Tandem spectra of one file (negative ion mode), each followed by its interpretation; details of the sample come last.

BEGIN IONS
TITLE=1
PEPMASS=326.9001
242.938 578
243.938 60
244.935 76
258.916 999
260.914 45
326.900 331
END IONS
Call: Reads as inorganic or metal-containing ion.

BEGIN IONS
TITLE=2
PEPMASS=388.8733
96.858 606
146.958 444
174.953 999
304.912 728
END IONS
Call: Reads as inorganic or metal-containing ion. Energy setting: 30.

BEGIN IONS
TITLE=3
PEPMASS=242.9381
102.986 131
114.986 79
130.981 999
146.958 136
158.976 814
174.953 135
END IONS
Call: Reads as inorganic or metal-containing ion. Energy setting: 30.

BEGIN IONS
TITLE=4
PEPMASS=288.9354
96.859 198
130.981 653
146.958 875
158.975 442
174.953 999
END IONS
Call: Reads as inorganic or metal-containing ion. Energy setting: 30.

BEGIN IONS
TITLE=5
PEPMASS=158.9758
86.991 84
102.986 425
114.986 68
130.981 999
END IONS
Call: Likely magnesium adduct ion: MgC3H3O6-. Energy setting: 30.

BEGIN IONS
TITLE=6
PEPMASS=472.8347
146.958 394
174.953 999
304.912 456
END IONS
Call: Reads as inorganic or metal-containing ion. A better scan would help confirm this. Energy setting: 30.

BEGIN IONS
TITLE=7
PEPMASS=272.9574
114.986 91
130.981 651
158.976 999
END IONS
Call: Reads as inorganic or metal-containing ion. Energy setting: 30.

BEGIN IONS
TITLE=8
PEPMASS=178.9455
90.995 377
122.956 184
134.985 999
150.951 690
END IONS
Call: Reads as inorganic or metal-containing ion. Energy setting: 30.

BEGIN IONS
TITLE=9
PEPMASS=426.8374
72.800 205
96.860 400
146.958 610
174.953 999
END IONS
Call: Reads as inorganic or metal-containing ion. A better scan would help confirm this. Energy setting: 30.

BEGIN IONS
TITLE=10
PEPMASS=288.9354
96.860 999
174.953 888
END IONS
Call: Reads as inorganic or metal-containing ion. A better scan would help confirm this. Energy setting: 30.

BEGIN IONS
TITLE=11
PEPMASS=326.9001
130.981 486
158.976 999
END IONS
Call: Reads as inorganic or metal-containing ion. Energy setting: 30.

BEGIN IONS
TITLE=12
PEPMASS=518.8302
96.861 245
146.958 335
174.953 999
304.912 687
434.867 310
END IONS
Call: Reads as inorganic or metal-containing ion. Energy setting: 30.

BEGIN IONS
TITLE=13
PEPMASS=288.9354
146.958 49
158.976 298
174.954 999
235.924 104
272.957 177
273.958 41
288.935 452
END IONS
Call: Reads as inorganic or metal-containing ion.

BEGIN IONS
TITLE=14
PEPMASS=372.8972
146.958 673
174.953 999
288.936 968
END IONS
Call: Reads as inorganic or metal-containing ion. A better scan would help confirm this. Energy setting: 30.

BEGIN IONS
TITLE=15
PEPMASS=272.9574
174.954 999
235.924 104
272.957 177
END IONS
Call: Reads as inorganic or metal-containing ion. A better scan would help confirm this.

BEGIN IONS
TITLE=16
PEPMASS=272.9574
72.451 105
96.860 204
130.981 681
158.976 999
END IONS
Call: Reads as inorganic or metal-containing ion. A better scan would help confirm this. Energy setting: 30.
